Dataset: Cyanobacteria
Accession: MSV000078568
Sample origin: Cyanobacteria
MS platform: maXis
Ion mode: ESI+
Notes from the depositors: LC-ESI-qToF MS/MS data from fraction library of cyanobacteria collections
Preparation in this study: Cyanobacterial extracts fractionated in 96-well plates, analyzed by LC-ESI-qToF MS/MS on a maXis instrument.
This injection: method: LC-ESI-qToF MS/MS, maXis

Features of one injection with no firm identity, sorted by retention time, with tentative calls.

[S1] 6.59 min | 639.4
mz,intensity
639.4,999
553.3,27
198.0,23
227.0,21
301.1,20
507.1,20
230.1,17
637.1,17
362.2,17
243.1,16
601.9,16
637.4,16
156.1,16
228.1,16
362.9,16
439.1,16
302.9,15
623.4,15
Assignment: Best ion formula, uncertain: C33H60NaO10+. Another ion of the same compound would help confirm this.

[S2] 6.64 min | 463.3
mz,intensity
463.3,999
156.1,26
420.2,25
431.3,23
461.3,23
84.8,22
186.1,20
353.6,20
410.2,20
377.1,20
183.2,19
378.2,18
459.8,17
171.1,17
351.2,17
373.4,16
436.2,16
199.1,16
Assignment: Best ion formula, uncertain: C25H44NaO6+. Another ion of the same compound would help confirm this.

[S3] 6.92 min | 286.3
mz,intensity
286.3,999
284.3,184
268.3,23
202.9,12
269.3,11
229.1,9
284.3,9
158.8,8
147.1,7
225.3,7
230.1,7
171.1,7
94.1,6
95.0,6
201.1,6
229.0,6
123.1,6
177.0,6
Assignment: Best ion formula, uncertain: C18H40NO+. This scan alone may not settle the call.

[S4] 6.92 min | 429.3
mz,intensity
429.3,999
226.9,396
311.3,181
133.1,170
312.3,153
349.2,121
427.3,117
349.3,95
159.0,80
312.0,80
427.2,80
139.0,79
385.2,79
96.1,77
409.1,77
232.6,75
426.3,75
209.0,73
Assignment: Best ion formula, uncertain: C22H46NaO6+. Another ion of the same compound would help confirm this.

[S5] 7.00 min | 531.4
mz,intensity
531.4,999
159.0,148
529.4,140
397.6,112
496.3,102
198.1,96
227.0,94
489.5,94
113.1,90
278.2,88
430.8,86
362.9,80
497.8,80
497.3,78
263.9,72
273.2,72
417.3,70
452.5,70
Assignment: Best ion formula, uncertain: C27H56NaO8+. Another ion of the same compound would help confirm this.

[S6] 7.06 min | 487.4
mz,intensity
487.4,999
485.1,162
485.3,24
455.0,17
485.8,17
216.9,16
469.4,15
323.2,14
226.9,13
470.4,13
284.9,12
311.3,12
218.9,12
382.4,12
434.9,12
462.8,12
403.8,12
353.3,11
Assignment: Best ion formula, uncertain: C25H52NaO7+. Another ion of the same compound would help confirm this.

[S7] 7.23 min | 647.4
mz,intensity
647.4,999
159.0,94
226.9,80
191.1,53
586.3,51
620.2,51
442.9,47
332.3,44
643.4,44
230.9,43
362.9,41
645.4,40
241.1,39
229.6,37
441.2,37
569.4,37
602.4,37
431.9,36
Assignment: The ion is C32H64NaO11+. Another ion of the same compound would help confirm this.

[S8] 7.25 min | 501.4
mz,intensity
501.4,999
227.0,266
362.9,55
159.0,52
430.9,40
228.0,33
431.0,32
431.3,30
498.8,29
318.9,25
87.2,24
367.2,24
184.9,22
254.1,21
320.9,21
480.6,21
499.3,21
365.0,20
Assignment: The ion is C26H54NaO7+. Another ion of the same compound would help confirm this.
